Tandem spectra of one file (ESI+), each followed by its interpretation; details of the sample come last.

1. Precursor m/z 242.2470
(88.076 100) "C4H10NO+ (loss of C11H22)" | (242.247 67) "C15H32NO+ (precursor)" | (105.069 15) | (85.012 13) | (68.981 12) | (191.896 12) | (192.938 11) | (212.231 10) | (97.098 8) | (224.164 8) | (155.085 5) | (119.085 5) | (84.960 5) | (124.940 4) | (83.086 4) | (163.918 4) | (191.938 4) | (130.072 3) | (107.032 3) | (108.090 2)
What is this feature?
Ion C15H32NO+, likely [M+H]+ of C15H31NO; structure open. Eluted at 15.0 min.
Structure candidates for C15H31NO [M+H]+, most likely first: octapinol, CCCC(CCC)CC1CCN(CCO)CC1, p=0.16; N-tridecylacetamide, CCCCCCCCCCCCCNC(C)=O, p=0.07; not listed, p=0.77

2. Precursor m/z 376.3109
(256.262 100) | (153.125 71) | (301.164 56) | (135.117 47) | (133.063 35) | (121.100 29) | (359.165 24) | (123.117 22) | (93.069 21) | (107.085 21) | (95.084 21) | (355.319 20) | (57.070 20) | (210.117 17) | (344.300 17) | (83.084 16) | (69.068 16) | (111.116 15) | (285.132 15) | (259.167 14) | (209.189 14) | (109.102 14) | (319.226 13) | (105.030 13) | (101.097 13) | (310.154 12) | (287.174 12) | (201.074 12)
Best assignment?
No formula scored well. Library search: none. Eluted at 15.1 min.

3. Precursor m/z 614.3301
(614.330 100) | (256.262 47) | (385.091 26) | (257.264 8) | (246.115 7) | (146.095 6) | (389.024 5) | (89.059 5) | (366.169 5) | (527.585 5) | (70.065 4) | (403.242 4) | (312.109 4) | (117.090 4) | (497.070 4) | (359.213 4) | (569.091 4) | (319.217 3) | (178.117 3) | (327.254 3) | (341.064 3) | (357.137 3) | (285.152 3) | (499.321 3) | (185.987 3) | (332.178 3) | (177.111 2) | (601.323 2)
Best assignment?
No formula scored well. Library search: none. Eluted at 15.1 min.

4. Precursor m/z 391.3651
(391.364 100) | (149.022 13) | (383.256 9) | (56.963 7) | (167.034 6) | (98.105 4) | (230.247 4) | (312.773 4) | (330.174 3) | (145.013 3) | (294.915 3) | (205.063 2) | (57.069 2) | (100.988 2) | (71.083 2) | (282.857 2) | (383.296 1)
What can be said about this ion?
Tentative composition C23H48N2NaO+. This ion alone may not settle the call. Eluted at 15.1 min.

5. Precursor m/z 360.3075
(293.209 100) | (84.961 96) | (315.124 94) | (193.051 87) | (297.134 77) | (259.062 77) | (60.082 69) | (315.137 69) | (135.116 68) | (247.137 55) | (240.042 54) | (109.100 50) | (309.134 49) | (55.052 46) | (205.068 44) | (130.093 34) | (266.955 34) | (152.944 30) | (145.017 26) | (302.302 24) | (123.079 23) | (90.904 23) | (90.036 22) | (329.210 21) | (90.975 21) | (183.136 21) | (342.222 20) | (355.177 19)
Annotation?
No formula scored well. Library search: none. Eluted at 15.1 min.

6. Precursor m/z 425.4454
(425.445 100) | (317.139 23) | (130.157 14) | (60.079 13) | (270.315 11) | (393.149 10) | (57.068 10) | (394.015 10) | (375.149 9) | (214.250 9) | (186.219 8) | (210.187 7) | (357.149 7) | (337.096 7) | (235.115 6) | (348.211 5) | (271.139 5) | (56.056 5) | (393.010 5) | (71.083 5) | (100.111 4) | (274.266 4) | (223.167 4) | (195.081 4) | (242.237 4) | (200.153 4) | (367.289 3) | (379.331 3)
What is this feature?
No formula scored well. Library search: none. Eluted at 15.1 min.

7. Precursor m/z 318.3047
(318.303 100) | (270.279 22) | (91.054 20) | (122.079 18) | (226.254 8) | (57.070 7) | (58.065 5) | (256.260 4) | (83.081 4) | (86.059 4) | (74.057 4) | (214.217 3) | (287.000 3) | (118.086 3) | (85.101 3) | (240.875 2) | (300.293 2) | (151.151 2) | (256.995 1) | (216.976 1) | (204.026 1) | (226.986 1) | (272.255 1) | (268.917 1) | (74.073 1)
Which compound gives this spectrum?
No formula scored well. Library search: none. Eluted at 15.0 min.

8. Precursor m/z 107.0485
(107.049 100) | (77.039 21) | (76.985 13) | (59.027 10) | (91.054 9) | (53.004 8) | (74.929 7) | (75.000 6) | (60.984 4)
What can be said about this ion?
Tentative composition C7H7O+. Eluted at 15.2 min.

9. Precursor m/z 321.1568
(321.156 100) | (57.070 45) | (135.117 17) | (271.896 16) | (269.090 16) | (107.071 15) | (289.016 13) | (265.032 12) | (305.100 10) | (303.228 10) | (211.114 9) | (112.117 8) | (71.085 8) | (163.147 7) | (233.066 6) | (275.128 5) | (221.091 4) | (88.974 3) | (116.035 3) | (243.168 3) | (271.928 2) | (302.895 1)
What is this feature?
No formula scored well. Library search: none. Eluted at 15.1 min.

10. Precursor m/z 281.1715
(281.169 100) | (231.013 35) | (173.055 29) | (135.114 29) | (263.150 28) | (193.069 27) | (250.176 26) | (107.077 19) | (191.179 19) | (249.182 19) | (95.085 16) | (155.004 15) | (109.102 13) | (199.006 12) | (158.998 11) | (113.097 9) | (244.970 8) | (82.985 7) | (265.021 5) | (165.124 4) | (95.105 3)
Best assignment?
Tentative composition C14H26NaO4+. The call may need more than this one scan. Eluted at 15.1 min.

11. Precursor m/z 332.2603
(286.254 100) "C17H36NS+ (loss of CH2O2)" | (119.086 43) | (314.251 31) "C18H36NOS+ (loss of H2O)" | (132.083 23) "C6H14NS+" | (212.237 22) "C14H30N+ (loss of C4H8O2S)" | (332.257 13) "C18H38NO2S+ (precursor)" | (270.238 12) | (62.980 10) | (248.103 10) | (296.235 8) | (288.256 8) | (146.061 7) | (109.098 6) | (118.066 6) | (121.098 6) | (95.084 5) "C7H11+" | (151.144 5) | (102.054 5) "C4H8NO2+" | (88.074 5) "C4H10NO+" | (128.048 4) | (86.106 4) | (197.075 4) | (220.127 4) | (168.949 3) | (213.165 3) | (314.175 3) | (155.100 3) | (164.871 3)
What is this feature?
[M+H]+ of C18H37NO2S; probably CCCCCCCCCCCCCNC(CCSC)C(=O)O or a near isomer. Class: Carboxylic acids and derivatives. Eluted at 14.9 min.
Structure candidates for C18H37NO2S [M+H]+, most likely first: CCCCCCCCCCCCCNC(CCSC)C(=O)O, p=0.21; CCCCCCCCCCCCNC(CCSCC)C(=O)O (in silico), p=0.03; not listed, p=0.76

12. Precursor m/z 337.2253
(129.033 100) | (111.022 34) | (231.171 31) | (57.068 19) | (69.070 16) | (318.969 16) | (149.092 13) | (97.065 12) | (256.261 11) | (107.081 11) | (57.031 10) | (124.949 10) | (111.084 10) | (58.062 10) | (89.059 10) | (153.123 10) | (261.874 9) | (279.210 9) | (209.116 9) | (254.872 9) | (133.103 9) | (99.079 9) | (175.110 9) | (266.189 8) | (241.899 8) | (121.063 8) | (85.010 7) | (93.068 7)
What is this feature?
No formula scored well. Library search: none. Eluted at 15.0 min.

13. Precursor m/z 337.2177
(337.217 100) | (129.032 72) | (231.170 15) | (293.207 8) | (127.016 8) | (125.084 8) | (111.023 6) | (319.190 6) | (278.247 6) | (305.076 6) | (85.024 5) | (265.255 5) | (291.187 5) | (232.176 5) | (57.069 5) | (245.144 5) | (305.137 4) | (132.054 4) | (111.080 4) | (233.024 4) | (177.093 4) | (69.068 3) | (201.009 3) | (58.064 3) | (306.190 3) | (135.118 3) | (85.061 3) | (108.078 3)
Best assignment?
Tentative composition C18H34NaO2S+. This ion alone may not settle the call. Eluted at 15.0 min.

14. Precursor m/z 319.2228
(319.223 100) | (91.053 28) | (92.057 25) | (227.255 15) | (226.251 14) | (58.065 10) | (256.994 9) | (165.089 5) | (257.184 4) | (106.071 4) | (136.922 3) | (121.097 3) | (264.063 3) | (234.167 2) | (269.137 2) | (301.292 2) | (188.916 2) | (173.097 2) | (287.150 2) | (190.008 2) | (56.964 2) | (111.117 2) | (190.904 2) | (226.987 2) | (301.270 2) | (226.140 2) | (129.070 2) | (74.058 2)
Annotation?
Ion formula C18H32NaO3+; adduct and structure open. This ion alone may not settle the call. Eluted at 15.0 min.

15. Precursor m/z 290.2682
(290.268 100) "C16H36NO3+ (precursor)" | (242.246 33) "C15H32NO+ (loss of CH4O2)" | (249.182 16) | (57.070 14) "C4H9+" | (122.077 7) | (118.085 5) "C5H12NO2+ (loss of C11H24O)" | (74.061 5) "C3H8NO+" | (232.926 5) | (272.258 5) "C16H34NO2+ (loss of H2O)" | (203.104 4) | (199.930 4) | (88.073 4) | (56.046 3) | (175.021 3) | (286.044 3) | (232.974 3) | (283.056 3) | (71.086 3) "C5H11+" | (69.067 3) | (227.038 2) | (244.253 2) | (84.956 2) | (177.158 2) | (235.033 2) | (136.120 1) | (218.992 1) | (238.146 1) | (208.898 1)
Annotation?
Ion C16H36NO3+, likely [M+H]+ of C16H35NO3; structure open. Eluted at 15.2 min.

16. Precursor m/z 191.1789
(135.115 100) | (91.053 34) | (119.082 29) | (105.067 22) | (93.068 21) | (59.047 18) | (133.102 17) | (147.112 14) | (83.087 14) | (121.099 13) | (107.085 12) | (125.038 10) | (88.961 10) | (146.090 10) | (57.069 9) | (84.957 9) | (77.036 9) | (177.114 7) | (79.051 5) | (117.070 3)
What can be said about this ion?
Ion formula C14H23+; adduct and structure open. This scan alone may not settle the call. Much of the strong signal is not assigned to this ion. Eluted at 15.2 min.

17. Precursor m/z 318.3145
(318.313 100) "C22H40N+ (precursor)" | (91.053 22) "C7H7+" | (226.252 19) "C15H32N+ (loss of C7H8)" | (58.065 10) "C3H8N+" | (256.994 4) | (175.072 3) | (95.089 2) | (256.269 2) | (129.063 2) | (90.976 2) | (253.936 1) | (70.064 1) "C4H8N+" | (92.056 1) | (250.186 1) | (135.114 1) | (114.071 1) | (88.074 1) | (282.257 1) | (286.185 1) | (215.108 1) | (234.119 1) | (137.093 1) | (167.147 1) | (300.270 1) | (150.121 1) | (291.192 1) | (136.110 1) | (231.055 1)
Best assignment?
Tentative composition C22H40N+. This scan alone may not settle the call. Eluted at 14.9 min.
Structure candidates for C22H40N [M]+, most likely first: Benzalkonium, CCCCCCCCCCCCC[N+](C)(C)Cc1ccccc1, p=0.30; benzyl-dodecyl-ethyl-methylazanium, CCCCCCCCCCCC[N+](C)(CC)Cc1ccccc1, p=0.03; not listed, p=0.67

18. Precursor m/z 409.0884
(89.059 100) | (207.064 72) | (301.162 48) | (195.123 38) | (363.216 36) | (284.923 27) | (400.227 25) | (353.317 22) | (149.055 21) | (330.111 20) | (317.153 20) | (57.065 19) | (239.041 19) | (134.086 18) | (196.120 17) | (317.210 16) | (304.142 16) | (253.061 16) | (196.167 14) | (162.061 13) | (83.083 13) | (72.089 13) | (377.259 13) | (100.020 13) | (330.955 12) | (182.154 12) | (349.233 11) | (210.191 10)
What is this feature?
Tentative composition C20H18NaO8+. Eluted at 15.2 min.

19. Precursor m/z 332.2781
(135.116 100) "C10H15+ (loss of C8H23NO4)" | (95.085 53) "C7H11+" | (109.101 44) "C8H13+" | (153.128 37) | (121.101 27) "C9H13+" | (97.063 18) "C6H9O+" | (83.085 15) "C6H11+" | (57.069 15) "C4H9+" | (149.132 11) "C11H17+ (loss of C7H21NO4)" | (191.180 11) | (107.084 11) | (93.070 9) "C7H9+" | (281.050 9) | (107.071 8) | (209.189 8) | (69.069 7) "C5H9+" | (123.117 7) "C9H15+" | (223.062 7) | (151.146 7) | (125.096 6) "C8H13O+" | (119.085 6) "C9H11+" | (81.069 5) "C6H9+" | (85.063 5) | (97.099 4) | (192.923 4) | (111.083 4) | (83.049 4) "C5H7O+" | (71.086 4)
Annotation?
Ion C18H38NO4+, likely [M+NH4]+ of C18H34O4; structure open. Eluted at 15.1 min.
Structure candidates for C18H34O4 [M+NH4]+, most likely first: CC(C)CC(C)(C#CC(C)(CC(C)C)OCCO)OCCO, p=0.29; not listed, p=0.71

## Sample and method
Organism or sample type: Mus musculus
MS platform: 6545 Q-TOF LC/MS
Preparation in this study: BALF extracted with chloroform-methanol-water (1:3:1); LC-MS/MS on Agilent 6545 Q-TOF, Poroshell 120 SB-C18 column (2.1x100 mm, 2.7 um), positive mode.
Treatment: sham (no EV treatment)
Extract: chloroform-methanol-water (1:3:1)
Health: ARDS model
Material: bronchoalveolar lavage fluid
Latitude and longitude as deposited: 40.00 N, 83.02 W
Dataset: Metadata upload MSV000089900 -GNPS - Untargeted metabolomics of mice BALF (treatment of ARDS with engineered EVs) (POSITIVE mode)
